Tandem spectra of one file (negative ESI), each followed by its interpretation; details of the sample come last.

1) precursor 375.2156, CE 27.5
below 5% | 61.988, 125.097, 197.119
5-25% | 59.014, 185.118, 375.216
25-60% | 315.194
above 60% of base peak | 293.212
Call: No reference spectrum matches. Formula: undetermined. Losses from the precursor: C2H4O2 to 315.194. By mass alone: 59.014 C2H3O2-.

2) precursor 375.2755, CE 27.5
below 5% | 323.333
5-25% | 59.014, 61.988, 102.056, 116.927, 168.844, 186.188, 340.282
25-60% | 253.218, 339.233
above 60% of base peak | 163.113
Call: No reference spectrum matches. Formula: undetermined. By mass alone: 163.113 C11H15O-, 102.056 C4H8NO2-, 59.014 C2H3O2-.

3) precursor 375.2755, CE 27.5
below 5% | 277.217
above 60% of base peak | 59.014 [C2H3O2-]
Call: The ion is C20H39O6-.

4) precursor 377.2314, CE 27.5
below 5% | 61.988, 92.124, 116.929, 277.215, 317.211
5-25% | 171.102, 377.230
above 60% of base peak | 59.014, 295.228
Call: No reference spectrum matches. Formula: undetermined. By mass alone: 171.102 C9H15O3-, 59.014 C2H3O2-.

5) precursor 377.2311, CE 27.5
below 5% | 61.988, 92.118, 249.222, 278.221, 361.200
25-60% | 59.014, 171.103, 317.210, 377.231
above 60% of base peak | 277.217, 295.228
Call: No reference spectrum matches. Formula: undetermined. Losses from the precursor: C2H4O2 to 317.210. By mass alone: 171.103 C9H15O3-, 59.014 C2H3O2-.

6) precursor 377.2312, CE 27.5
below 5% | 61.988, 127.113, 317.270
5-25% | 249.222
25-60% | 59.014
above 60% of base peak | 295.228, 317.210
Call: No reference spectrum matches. Formula: undetermined. Losses from the precursor: C2H4O2 to 317.210. By mass alone: 59.014 C2H3O2-.

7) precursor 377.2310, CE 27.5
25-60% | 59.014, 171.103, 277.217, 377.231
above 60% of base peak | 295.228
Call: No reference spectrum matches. Formula: undetermined. By mass alone: 171.103 C9H15O3-, 59.014 C2H3O2-.

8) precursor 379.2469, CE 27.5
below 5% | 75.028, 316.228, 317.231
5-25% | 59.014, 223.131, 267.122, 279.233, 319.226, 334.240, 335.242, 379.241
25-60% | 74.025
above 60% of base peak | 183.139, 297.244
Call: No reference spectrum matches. Formula: undetermined. By mass alone: 74.025 C2H4NO2-, 59.014 C2H3O2-.

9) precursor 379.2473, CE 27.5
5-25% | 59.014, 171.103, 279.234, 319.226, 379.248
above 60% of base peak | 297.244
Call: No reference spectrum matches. Formula: undetermined. By mass alone: 171.103 C9H15O3-, 59.014 C2H3O2-.

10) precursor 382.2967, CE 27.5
above 60% of base peak | 59.014 [C2H3O2-]
Call: Ion formula probably C22H40NO4-.

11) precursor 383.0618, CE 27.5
below 5% | 71.014, 87.009 [C3H3O3-], 101.025, 134.037, 142.999
5-25% | 55.019 [C3H3O-], 57.035 [C3H5O-]
25-60% | 83.014 [C4H3O2-], 99.009 [C4H3O3-]
above 60% of base peak | 73.029 [C3H5O2-], 127.004 [C5H3O4-], 189.004 [C6H5O7-]
Call: [M-H]- of C16H16O11; a weak lead is 2-Feruloylhydroxycitric acid, COc1cc(C=CC(=O)OC(C(=O)O)C(O)(CC(=O)O)C(=O)O)ccc1O or something close to it.
Candidates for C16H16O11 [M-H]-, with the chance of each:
  2-Feruloylhydroxycitric acid, COc1cc(C=CC(=O)OC(C(=O)O)C(O)(CC(=O)O)C(=O)O)ccc1O, p=0.21
  none of these, p=0.79

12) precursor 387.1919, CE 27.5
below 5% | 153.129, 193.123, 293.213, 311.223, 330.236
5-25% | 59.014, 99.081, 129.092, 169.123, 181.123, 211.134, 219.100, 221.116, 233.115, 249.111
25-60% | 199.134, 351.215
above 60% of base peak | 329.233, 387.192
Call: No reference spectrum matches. Formula: undetermined. Losses from the precursor: HCl to 351.215. By mass alone: 169.123 C10H17O2-, 129.092 C7H13O2-, 99.081 C6H11O-, 59.014 C2H3O2-.

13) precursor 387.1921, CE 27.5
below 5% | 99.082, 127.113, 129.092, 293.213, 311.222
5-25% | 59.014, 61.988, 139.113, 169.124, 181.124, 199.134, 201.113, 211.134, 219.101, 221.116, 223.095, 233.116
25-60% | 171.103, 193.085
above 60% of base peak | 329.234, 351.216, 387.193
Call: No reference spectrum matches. Formula: undetermined. Losses from the precursor: HCl to 351.216. By mass alone: 171.103 C9H15O3-, 169.124 C10H17O2-, 139.113 C9H15O-, 59.014 C2H3O2-.

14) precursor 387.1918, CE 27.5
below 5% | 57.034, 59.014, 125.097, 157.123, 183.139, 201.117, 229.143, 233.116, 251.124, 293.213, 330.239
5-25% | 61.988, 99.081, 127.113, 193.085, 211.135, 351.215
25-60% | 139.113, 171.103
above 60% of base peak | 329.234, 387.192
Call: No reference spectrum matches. Formula: undetermined. Losses from the precursor: HCl to 351.215. By mass alone: 171.103 C9H15O3-, 157.123 C9H17O2-, 139.113 C9H15O-, 127.113 C8H15O-, 99.081 C6H11O-, 59.014 C2H3O2-.

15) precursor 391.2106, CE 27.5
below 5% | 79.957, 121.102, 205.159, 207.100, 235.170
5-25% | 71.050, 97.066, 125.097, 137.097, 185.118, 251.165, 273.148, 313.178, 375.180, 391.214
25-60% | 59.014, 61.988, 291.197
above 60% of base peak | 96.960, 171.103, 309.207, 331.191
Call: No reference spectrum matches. Formula: undetermined. By mass alone: 171.103 C9H15O3-, 137.097 C9H13O-, 125.097 C8H13O-, 97.066 C6H9O-, 71.050 C4H7O-, 59.014 C2H3O2-.

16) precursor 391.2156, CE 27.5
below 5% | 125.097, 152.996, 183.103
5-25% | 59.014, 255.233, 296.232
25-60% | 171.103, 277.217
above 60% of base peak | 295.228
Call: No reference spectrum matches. Ranked ion formulas (unconfirmed): C19H35O6S-, score 0.42. By mass alone: 171.103 C9H15O3-, 59.014 C2H3O2-.

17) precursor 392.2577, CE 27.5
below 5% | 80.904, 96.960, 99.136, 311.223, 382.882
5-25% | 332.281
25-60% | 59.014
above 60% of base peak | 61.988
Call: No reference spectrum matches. Ranked ion formulas (unconfirmed): C18H38N3O4S-, score 0.13. By mass alone: 59.014 C2H3O2-.

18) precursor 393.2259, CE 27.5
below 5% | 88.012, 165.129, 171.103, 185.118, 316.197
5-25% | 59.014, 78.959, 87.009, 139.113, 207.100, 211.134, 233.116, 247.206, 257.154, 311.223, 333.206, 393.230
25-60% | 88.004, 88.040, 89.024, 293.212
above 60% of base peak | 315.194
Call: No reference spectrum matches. Formula: undetermined. Losses from the precursor: C2H4O2 to 333.206. By mass alone: 139.113 C9H15O-, 89.024 C3H5O3-, 88.040 C3H6NO2-, 87.009 C3H3O3-, 59.014 C2H3O2-.

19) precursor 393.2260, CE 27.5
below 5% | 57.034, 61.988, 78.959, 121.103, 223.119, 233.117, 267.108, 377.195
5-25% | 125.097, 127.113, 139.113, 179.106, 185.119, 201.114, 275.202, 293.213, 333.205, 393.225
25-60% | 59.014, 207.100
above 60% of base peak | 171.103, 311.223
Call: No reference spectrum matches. Formula: undetermined. By mass alone: 171.103 C9H15O3-, 139.113 C9H15O-, 127.113 C8H15O-, 125.097 C8H13O-, 59.014 C2H3O2-.

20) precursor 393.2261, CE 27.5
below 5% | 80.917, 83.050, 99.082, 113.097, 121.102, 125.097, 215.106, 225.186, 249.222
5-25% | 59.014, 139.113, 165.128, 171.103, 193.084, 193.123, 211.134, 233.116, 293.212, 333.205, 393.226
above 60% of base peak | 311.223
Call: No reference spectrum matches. Formula: undetermined. Losses from the precursor: C2H4O2 to 333.205. By mass alone: 171.103 C9H15O3-, 165.128 C11H17O-, 139.113 C9H15O-, 59.014 C2H3O2-.

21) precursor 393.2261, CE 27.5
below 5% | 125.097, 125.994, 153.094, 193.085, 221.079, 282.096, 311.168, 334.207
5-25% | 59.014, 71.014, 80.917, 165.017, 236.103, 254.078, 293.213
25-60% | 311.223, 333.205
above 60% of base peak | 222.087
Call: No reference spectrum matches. Formula: undetermined. Losses from the precursor: C2H4O2 to 333.205. By mass alone: 71.014 C3H3O2-, 59.014 C2H3O2-.

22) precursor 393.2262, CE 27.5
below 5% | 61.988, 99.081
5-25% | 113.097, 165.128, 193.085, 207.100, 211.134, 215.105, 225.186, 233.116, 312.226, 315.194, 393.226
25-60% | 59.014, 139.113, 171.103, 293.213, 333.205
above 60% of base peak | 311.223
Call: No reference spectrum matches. Formula: undetermined. Losses from the precursor: C2H4O2 to 333.205. By mass alone: 171.103 C9H15O3-, 165.128 C11H17O-, 139.113 C9H15O-, 113.097 C7H13O-, 59.014 C2H3O2-.

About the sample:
Organism listed for the study: Zea mays
Instrument: Q Exactive
Data set: Reference metabolome of Zea mays, several tissues, redundant spectra removed
